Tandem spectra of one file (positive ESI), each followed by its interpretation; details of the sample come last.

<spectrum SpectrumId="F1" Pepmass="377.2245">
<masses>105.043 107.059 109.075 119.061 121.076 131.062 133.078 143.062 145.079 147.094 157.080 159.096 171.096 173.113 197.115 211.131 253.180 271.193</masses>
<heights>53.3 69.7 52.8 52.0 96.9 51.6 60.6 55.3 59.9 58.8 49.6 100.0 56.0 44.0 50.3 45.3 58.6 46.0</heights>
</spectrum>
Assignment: Fragments with one fitting formula: 121.076 C7H9N2+, 119.061 C7H7N2+. Observed at 5.4 min.

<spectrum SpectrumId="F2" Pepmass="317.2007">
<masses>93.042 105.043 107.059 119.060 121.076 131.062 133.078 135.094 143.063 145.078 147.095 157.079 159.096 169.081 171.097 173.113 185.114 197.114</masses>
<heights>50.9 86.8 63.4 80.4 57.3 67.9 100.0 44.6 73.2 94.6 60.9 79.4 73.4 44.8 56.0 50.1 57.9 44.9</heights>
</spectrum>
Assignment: Fragments with one fitting formula: 121.076 C7H9N2+, 119.060 C7H7N2+. Observed at 5.4 min.

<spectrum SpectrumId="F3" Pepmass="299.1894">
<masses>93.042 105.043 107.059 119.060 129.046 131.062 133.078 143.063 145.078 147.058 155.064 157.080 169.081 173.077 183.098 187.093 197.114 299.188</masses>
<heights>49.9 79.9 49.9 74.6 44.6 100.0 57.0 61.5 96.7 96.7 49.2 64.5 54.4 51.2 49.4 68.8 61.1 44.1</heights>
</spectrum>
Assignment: No annotation. Observed at 5.4 min.

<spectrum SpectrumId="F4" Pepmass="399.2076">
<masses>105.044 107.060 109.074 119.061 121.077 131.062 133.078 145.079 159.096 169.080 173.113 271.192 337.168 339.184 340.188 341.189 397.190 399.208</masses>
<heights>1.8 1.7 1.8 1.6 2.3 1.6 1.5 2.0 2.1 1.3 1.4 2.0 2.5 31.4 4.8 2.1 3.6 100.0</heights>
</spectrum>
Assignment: Fragments with one fitting formula: 121.077 C7H9N2+, 119.061 C7H7N2+. Observed at 5.4 min.

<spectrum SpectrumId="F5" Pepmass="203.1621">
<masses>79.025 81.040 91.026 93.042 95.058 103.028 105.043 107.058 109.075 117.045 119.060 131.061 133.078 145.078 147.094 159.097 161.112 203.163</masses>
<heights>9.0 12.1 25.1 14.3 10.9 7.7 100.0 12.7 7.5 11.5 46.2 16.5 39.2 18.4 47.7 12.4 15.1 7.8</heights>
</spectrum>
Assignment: Not annotated. Observed at 5.5 min.

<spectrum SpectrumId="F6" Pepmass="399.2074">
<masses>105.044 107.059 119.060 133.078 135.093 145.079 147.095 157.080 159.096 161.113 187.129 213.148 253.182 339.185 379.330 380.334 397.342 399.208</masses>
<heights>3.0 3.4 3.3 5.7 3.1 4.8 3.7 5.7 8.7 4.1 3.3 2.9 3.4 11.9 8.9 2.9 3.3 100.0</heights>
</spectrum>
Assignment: Precursor loses C2H4O2 to 339.185. Fragments with one fitting formula: 119.060 C7H7N2+. Observed at 5.5 min.

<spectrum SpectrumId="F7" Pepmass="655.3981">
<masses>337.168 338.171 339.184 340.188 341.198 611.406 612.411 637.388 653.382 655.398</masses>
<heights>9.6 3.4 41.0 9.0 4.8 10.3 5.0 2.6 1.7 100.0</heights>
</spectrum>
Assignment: Ion C40H56NaO6+, likely [M+Na]+ of C40H56O6; structure open. Observed at 5.5 min.

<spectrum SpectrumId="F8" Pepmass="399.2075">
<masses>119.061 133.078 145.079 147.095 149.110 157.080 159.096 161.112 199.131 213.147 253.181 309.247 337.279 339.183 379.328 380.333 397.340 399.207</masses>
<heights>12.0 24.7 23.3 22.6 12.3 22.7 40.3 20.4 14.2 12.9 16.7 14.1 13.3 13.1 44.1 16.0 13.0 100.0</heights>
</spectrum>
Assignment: Fragments with one fitting formula: 119.061 C7H7N2+. Observed at 5.5 min.

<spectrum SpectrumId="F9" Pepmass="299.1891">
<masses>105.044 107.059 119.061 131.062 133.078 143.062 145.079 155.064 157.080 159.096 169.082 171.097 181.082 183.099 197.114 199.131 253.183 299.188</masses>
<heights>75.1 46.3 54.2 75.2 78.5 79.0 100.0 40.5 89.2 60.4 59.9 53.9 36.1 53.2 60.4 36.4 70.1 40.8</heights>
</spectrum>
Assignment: Precursor loses CH2O2 to 253.183. Observed at 5.5 min.

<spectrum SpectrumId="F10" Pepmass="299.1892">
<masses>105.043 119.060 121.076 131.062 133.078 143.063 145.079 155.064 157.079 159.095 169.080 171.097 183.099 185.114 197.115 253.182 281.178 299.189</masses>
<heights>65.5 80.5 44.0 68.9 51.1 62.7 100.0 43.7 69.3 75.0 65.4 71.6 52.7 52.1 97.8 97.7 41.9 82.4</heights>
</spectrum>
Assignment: Precursor loses H2O to 281.178. Fragments with one fitting formula: 121.076 C7H9N2+. Observed at 5.5 min.

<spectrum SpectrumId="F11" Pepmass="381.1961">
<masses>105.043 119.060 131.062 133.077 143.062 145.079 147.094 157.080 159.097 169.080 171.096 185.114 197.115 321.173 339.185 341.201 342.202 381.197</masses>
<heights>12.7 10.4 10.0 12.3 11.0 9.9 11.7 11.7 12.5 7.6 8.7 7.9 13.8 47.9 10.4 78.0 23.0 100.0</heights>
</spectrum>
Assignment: Best ion formula, uncertain: C19H22FN8+. This scan alone may not settle the call. Observed at 5.6 min.

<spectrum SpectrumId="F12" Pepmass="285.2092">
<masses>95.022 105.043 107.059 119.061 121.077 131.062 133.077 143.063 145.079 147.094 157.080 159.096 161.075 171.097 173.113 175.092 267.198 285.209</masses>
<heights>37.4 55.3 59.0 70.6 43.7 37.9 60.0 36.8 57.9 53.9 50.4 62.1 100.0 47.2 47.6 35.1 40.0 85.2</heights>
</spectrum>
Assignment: Precursor loses H2O to 267.198. Fragments with one fitting formula: 119.061 C7H7N2+. Observed at 5.6 min.

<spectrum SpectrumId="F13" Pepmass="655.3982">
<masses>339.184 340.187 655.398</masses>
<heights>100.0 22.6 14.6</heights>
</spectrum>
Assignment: Composition C40H56NaO6+; not identified further. Much of the strong signal is not assigned to this ion. Observed at 5.6 min.

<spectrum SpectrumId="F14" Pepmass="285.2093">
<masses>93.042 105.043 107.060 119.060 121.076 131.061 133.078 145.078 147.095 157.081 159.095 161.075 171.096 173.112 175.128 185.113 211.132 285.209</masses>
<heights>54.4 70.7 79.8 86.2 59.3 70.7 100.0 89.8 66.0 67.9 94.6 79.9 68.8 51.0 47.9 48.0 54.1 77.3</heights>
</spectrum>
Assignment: Fragments with one fitting formula: 131.061 C8H7N2+, 119.060 C7H7N2+. Observed at 5.6 min.

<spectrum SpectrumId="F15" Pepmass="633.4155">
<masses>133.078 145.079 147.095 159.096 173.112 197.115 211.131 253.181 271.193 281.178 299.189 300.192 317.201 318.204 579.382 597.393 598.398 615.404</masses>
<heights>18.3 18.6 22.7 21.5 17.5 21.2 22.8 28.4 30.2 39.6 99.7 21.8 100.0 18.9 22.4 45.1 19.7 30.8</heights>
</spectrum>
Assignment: Composition C40H57O6+; not identified further. Another ion of the same compound would help confirm this. Much of the strong signal is not assigned to this ion. Observed at 5.7 min.

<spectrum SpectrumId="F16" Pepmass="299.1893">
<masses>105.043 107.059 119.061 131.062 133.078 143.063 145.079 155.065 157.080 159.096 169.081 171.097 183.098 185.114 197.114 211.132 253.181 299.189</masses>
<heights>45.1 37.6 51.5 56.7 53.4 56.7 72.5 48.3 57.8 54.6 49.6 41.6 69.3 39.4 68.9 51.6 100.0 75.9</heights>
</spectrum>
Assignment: No confident match or formula. Observed at 5.7 min.

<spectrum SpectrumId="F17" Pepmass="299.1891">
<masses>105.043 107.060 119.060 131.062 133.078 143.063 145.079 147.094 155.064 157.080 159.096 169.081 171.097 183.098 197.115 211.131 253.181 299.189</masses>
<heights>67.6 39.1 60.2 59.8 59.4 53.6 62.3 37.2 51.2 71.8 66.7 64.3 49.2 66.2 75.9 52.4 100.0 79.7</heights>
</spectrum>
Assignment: Not annotated. Observed at 5.7 min.

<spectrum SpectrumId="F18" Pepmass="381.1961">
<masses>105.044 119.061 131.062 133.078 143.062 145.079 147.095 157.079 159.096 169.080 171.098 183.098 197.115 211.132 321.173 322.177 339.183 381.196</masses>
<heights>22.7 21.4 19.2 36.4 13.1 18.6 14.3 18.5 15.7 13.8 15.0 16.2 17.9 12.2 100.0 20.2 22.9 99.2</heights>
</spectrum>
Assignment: Fragments with one fitting formula: 119.061 C7H7N2+. Observed at 5.8 min.

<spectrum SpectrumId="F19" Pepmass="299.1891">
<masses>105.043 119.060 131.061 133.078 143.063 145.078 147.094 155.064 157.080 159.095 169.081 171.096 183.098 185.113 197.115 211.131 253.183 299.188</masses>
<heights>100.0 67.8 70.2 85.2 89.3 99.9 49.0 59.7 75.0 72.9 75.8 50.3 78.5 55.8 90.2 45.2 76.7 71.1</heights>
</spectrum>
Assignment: Precursor loses CH2O2 to 253.183. Observed at 5.8 min.

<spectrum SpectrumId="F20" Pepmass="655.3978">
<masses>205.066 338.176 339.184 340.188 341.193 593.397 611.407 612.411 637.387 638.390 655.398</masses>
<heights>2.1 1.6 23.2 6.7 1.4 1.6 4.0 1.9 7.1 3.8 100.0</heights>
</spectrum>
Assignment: Ion C40H56NaO6+, likely [M+Na]+ of C40H56O6; structure open. Observed at 5.8 min.

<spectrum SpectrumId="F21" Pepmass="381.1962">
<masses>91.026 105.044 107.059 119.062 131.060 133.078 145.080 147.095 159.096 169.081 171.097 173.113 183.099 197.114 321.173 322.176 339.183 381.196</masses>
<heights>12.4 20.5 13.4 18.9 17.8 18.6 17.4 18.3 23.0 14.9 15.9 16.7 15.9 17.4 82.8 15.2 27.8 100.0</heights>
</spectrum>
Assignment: Fragments with one fitting formula: 131.060 C8H7N2+. Observed at 5.8 min.

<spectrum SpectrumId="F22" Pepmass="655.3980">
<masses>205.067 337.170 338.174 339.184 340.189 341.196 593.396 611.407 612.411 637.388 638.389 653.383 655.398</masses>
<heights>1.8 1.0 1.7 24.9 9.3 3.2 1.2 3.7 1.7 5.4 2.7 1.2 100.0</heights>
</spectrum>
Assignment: Ion C40H56NaO6+, likely [M+Na]+ of C40H56O6; structure open. Observed at 5.8 min.

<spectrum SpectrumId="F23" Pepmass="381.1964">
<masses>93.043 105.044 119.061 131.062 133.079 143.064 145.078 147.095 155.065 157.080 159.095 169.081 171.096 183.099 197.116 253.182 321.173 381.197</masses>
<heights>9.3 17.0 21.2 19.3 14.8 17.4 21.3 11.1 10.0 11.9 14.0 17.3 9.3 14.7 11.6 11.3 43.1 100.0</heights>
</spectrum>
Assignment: Fragments with one fitting formula: 119.061 C7H7N2+. Observed at 5.8 min.

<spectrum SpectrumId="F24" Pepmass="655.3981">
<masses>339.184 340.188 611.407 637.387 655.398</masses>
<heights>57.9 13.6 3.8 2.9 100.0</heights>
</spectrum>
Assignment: Ion C40H56NaO6+, likely [M+Na]+ of C40H56O6; structure open. Observed at 5.8 min.

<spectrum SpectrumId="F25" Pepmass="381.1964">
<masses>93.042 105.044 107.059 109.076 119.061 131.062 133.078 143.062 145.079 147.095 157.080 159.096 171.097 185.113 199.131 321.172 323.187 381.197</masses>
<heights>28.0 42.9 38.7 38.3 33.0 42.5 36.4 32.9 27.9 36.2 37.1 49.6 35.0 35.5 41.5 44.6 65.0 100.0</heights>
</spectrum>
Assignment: Fragments with one fitting formula: 109.076 C6H9N2+. Observed at 5.9 min.

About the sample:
Source: Sarcophyton glaucum
Acquired on: maXis
Study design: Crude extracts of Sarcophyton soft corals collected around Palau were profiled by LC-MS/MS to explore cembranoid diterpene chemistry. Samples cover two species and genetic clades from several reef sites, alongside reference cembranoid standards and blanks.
Method: C18 reverse phase, ESI positive, maXis
Extract: dichloromethane-methanol (1:1)
Strain: S. glaucum clade F
Latitude and longitude as deposited: 6.98 N, 134.22 E
Setting: Peleliu
Material: soft coral crude extract
Dataset: Sarcophyton coral samples from Palau
MassIVE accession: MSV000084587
